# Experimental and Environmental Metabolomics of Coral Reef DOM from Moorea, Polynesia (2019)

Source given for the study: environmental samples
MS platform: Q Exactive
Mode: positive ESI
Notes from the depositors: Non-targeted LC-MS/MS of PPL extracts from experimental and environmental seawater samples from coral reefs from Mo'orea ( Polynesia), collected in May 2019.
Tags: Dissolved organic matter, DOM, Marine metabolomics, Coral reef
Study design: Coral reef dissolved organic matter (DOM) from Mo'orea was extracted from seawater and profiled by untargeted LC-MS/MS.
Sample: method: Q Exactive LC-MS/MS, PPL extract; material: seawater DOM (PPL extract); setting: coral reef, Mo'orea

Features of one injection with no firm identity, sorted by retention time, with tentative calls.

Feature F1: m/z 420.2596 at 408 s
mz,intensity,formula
121.0649,100,C8H9O+ from *CCOc1ccccc1
89.0598,56,C4H9O2+ from *CCOCCO
165.0912,42,C10H13O2+ from *CCOCCOc1ccccc1
133.0860,37,C6H13O3+ from *CCOCCOCCO
93.0700,17,C7H9+
209.1174,16,C12H17O3+ from *CCOCCOCCOc1ccccc1
403.2328,12,C20H35O8+
177.1123,9,C8H17O4+ from *CCOCCOCCOCCO
147.0806,7,C10H11O+
87.0442,5,C4H7O2+
Result: Likely OCCOCCOCCOCCOCCOCCOCCOc1ccccc1 (C20H34O8, [M+NH4]+). Likely class: Phenol ethers.
Chance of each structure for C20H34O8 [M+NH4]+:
OCCOCCOCCOCCOCCOCCOCCOc1ccccc1 (78%)
not listed (22%)

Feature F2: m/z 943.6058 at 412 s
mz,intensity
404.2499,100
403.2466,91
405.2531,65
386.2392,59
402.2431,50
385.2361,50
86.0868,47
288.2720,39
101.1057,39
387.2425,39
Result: Unassigned.

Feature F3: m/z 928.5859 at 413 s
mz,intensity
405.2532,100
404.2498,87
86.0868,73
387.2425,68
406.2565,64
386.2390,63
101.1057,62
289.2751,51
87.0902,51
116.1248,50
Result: Unknown.

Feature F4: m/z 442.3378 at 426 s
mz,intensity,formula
117.0911,100,C6H13O2+
175.1331,41,C9H19O3+
233.1750,13,C12H25O4+
425.3111,13,C21H45O8+
115.0755,8,C6H11O2+
251.1856,6,C12H27O5+
99.0442,5,C5H7O2+
99.0805,4,C6H11O+
101.0962,3,
89.0598,3,
Result: Likely PPG (7), CC(O)COC(C)COC(C)COC(C)COC(C)COC(C)COC(C)CO (C21H44O8, [M+NH4]+).
Chance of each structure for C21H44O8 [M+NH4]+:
PPG (7), CC(O)COC(C)COC(C)COC(C)COC(C)COC(C)COC(C)CO (76%)
CC(O)COCC(C)OCC(C)OCC(C)OCC(C)OCC(C)OCC(C)O (4%)
not listed (20%)

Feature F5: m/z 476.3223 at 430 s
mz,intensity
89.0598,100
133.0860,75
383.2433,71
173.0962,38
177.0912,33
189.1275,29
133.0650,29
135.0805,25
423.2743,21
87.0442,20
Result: Ranked ion formulas (unconfirmed): C24H46NO8+ 0.83. The first would be C24H42O8 as [M+NH4]+. Under C24H46NO8+: peaks explained: 423.2743 C24H39O6+, 383.2433 C21H35O6+, 189.1275 C13H17O+, 177.0912 C11H13O2+, 173.0962 C12H13O+, 135.0805 C9H11O+, 133.0860 C6H13O3+, 133.0650 C9H9O+, 89.0598 C4H9O2+, 87.0442 C4H7O2+.

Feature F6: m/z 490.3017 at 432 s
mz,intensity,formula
103.0391,100,C4H7O3+
355.1756,49,
127.1119,46,C8H15O+
437.2541,44,C24H37O7+
87.0442,43,C4H7O2+
147.0806,25,C10H11O+
175.1119,21,C12H15O+
490.2961,20,C24H44NO9+ (precursor)
89.0599,16,C4H9O2+
223.1328,16,C13H19O3+
Result: Ion C24H44NO9+, likely [M+NH4]+ of C24H40O9; structure open. A better scan would help confirm this.

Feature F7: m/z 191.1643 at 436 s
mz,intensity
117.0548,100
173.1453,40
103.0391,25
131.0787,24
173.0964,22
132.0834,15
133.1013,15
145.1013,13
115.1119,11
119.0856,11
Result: Best ion formula, uncertain: C10H23O3+. A better scan would help confirm this. Much of the strong signal is not assigned to this ion.

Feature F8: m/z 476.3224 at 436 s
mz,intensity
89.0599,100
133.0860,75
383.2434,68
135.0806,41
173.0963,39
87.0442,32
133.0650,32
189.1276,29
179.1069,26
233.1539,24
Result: Ranked ion formulas (unconfirmed): C24H46NO8+ 0.79. The first would be C24H42O8 as [M+NH4]+. Under C24H46NO8+: peaks explained: 383.2434 C21H35O6+, 233.1539 C15H21O2+, 189.1276 C13H17O+, 179.1069 C11H15O2+, 173.0963 C12H13O+, 135.0806 C9H11O+, 133.0860 C6H13O3+, 133.0650 C9H9O+, 89.0599 C4H9O2+, 87.0442 C4H7O2+.

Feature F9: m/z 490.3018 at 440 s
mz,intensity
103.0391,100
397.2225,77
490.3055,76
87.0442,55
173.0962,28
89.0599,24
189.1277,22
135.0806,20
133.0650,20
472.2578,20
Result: Ranked ion formulas (unconfirmed): C24H44NO9+ 0.69. Under C24H44NO9+: assigned ions: 397.2225 C21H33O7+, 189.1277 C13H17O+, 173.0962 C12H13O+, 135.0806 C9H11O+, 133.0650 C9H9O+, 103.0391 C4H7O3+, 89.0599 C4H9O2+, 87.0442 C4H7O2+.

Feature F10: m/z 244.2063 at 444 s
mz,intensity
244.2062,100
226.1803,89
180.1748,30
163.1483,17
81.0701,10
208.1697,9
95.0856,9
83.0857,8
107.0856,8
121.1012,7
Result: Ion formula C17H26N+; adduct and structure open. A better scan would help confirm this.

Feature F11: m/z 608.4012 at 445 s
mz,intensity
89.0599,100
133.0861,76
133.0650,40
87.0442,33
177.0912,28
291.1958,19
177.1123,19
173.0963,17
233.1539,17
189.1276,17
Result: Ranked ion formulas (unconfirmed): C30H58NO11+ 0.51. The first would be C30H54O11 as [M+NH4]+. Under C30H58NO11+: assigned ions: 291.1958 C18H27O3+, 233.1539 C15H21O2+, 189.1276 C13H17O+, 177.1123 C8H17O4+, 177.0912 C11H13O2+, 173.0963 C12H13O+, 133.0861 C6H13O3+, 133.0650 C9H9O+, 89.0599 C4H9O2+, 87.0442 C4H7O2+.

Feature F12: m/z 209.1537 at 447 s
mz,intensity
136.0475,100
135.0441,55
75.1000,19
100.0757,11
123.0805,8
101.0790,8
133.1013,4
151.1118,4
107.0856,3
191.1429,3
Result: Ion C13H21O2+, likely [M+H]+ of C13H20O2; structure open.

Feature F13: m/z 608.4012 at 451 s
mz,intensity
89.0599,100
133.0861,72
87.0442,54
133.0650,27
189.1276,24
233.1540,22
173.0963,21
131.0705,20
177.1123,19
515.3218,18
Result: Ranked ion formulas (unconfirmed): C30H58NO11+ 0.48. By mass alone: 133.0861 C6H13O3+, 131.0705 C6H11O3+, 89.0599 C4H9O2+, 87.0442 C4H7O2+.

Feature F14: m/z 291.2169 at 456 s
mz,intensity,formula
157.1226,100,C9H17O2+
115.0755,61,C6H11O2+
99.0806,53,C6H11O+
81.0702,41,C6H9+
273.1854,34,
97.0650,25,C6H9O+
273.1494,20,
117.0912,18,C6H13O2+
245.1538,16,
231.1383,14,
Result: Ion C15H31O5+, likely [M+H]+ of C15H30O5; structure open.

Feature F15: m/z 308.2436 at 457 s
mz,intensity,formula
157.1226,100,C9H17O2+
101.0598,59,C5H9O2+
291.2171,53,C15H31O5+
117.0911,45,C6H13O2+
115.0755,42,C6H11O2+
99.0806,41,C6H11O+
81.0701,19,C6H9+
291.1599,19,
173.0813,16,
175.1333,16,C9H19O3+
Result: Ion C15H34NO5+, likely [M+NH4]+ of C15H30O5; structure open.

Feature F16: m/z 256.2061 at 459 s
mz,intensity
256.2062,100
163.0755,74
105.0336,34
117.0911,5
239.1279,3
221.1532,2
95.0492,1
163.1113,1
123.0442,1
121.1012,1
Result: Best ion formula, uncertain: C18H26N+. Possibly formed in the source. Much of the strong signal is not assigned to this ion.

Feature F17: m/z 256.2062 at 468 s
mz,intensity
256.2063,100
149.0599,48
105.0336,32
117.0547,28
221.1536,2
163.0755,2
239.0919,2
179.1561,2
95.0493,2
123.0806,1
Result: Best ion formula, uncertain: C18H26N+. Possibly formed in the source. Much of the strong signal is not assigned to this ion.

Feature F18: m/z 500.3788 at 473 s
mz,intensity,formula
117.0911,100,C6H13O2+
175.1331,39,C9H19O3+
233.1750,15,C12H25O4+
115.0755,11,C6H11O2+
483.3535,5,C24H51O9+
99.0805,4,
101.0962,4,
251.1858,3,
192.1381,3,
291.2168,3,
Result: Likely PPG (8), CC(O)COC(C)COC(C)COC(C)COC(C)COC(C)COC(C)COC(C)CO (C24H50O9, [M+NH4]+).
Chance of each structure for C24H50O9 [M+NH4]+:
PPG (8), CC(O)COC(C)COC(C)COC(C)COC(C)COC(C)COC(C)COC(C)CO (77%)
OCCCOCCCOCCCOCCCOCCCOCCCOCCCOCCCO (5%)
CC(O)COC(C)COC(C)COC(C)COCC(C)OCC(C)OCC(C)OCC(C)O (4%)
not listed (14%)

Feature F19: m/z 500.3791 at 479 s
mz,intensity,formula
117.0911,100,C6H13O2+
175.1331,41,C9H19O3+
233.1751,20,C12H25O4+
115.0755,18,C6H11O2+
192.1385,12,C12H18NO+
99.0805,7,C6H11O+
483.3536,5,C24H51O9+
101.0962,5,C6H13O+
291.2175,4,
309.2269,4,
Result: Likely PPG (8), CC(O)COC(C)COC(C)COC(C)COC(C)COC(C)COC(C)COC(C)CO (C24H50O9, [M+NH4]+).
Chance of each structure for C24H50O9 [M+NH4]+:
PPG (8), CC(O)COC(C)COC(C)COC(C)COC(C)COC(C)COC(C)COC(C)CO (75%)
OCCCOCCCOCCCOCCCOCCCOCCCOCCCOCCCO (5%)
CC(O)COC(C)COC(C)COC(C)COCC(C)OCC(C)OCC(C)OCC(C)O (4%)
not listed (16%)

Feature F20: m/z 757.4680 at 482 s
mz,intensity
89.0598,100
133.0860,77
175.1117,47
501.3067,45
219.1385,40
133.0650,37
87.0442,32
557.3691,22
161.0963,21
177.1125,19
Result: By mass alone: 133.0860 C6H13O3+, 89.0598 C4H9O2+, 87.0442 C4H7O2+.

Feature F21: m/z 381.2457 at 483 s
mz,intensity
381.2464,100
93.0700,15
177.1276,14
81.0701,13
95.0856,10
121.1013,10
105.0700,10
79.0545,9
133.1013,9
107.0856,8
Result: Ranked ion formulas (unconfirmed): C22H37O3S+ 0.50. Under C22H37O3S+: fragments: 177.1276 C12H17O+, 133.1013 C10H13+, 121.1013 C9H13+, 107.0856 C8H11+, 105.0700 C8H9+, 95.0856 C7H11+, 93.0700 C7H9+, 81.0701 C6H9+, 79.0545 C6H7+.

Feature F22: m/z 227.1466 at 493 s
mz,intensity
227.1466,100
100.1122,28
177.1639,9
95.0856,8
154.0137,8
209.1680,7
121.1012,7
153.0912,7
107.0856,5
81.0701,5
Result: Ion formula C13H23OS+; adduct and structure open. A better scan would help confirm this.

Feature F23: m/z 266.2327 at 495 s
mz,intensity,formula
173.1538,100,C10H21O2+ from *C(C)COC(C)COCCCC
115.1118,86,C7H15O+ from *C(C)COCCCC
249.2063,60,C13H29O4+
117.0911,37,C6H13O2+ from *CC(C)OCC(C)O
97.1013,8,C7H13+
101.0962,5,C6H13O+
234.1489,3,
231.1958,2,
99.0805,2,
135.1016,2,
Result: Likely Tri(propylene glycol) butyl ether, CCCCOCC(C)OCC(C)OCC(C)O (C13H28O4, [M+NH4]+).
Chance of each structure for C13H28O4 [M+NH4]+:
Tri(propylene glycol) butyl ether, CCCCOCC(C)OCC(C)OCC(C)O (71%)
3-[3-(3-butoxypropoxy)propoxy]propan-1-ol, CCCCOCCCOCCCOCCCO (8%)
not listed (21%)

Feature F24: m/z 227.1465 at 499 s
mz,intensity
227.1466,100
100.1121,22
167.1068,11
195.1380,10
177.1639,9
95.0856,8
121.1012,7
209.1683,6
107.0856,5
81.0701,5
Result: Ion formula C13H23OS+; adduct and structure open. A better scan would help confirm this.

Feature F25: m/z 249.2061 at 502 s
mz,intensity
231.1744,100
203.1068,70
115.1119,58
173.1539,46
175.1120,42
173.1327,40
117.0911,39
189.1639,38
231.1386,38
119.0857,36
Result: Ion C13H29O4+, likely [M+H]+ of C13H28O4; structure open.

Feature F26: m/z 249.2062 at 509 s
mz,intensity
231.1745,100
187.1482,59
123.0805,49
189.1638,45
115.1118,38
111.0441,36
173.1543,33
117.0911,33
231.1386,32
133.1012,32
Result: Best ion formula, uncertain: C13H29O4+. A better scan would help confirm this.

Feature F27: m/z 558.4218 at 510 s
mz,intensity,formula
117.0912,100,C6H13O2+
175.1332,44,C9H19O3+
233.1750,15,C12H25O4+
115.0756,11,C6H11O2+
99.0805,4,C6H11O+
279.0931,3,
291.2165,3,
541.3973,3,
101.0962,3,
280.0976,3,
Result: Tentatively PPG (9), CC(O)COC(C)COC(C)COC(C)COC(C)COC(C)COC(C)COC(C)COC(C)CO (C27H56O10, [M+NH4]+).
Chance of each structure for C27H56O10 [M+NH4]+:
PPG (9), CC(O)COC(C)COC(C)COC(C)COC(C)COC(C)COC(C)COC(C)COC(C)CO (67%)
not listed (33%)

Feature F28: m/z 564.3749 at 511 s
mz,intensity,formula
87.0442,100,C4H7O2+
175.1118,28,C12H15O+
133.0650,23,C9H9O+
219.1390,21,C14H19O2+
89.0599,20,C4H9O2+
133.0860,16,C6H13O3+
161.0964,15,C11H13O+
131.0704,11,C6H11O3+
147.0806,10,C10H11O+
121.0650,7,C8H9O+
Result: Ion C28H54NO10+, likely [M+NH4]+ of C28H50O10; structure open.

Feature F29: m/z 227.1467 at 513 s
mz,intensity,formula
227.1466,100,C13H23OS+ (precursor)
100.1121,17,
95.0856,11,C7H11+
177.1638,9,C13H21+
121.1012,7,C9H13+
153.0911,7,
81.0701,6,C6H9+
95.0492,5,C6H7O+
209.1651,4,
109.1013,4,C8H13+
Result: Ion C13H23OS+, likely [M+H]+ of C13H22OS; structure open. A better scan would help confirm this.

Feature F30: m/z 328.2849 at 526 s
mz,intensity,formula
186.1490,100,C10H20NO2+
142.1591,51,C9H20N+
237.1487,42,
154.1227,31,C9H16NO+
223.1331,30,
135.0805,12,C9H11O+
149.0963,10,C10H13O+
209.1174,9,
109.1013,7,C8H13+
121.0649,7,C8H9O+
Result: Best ion formula, uncertain: C19H38NO3+.
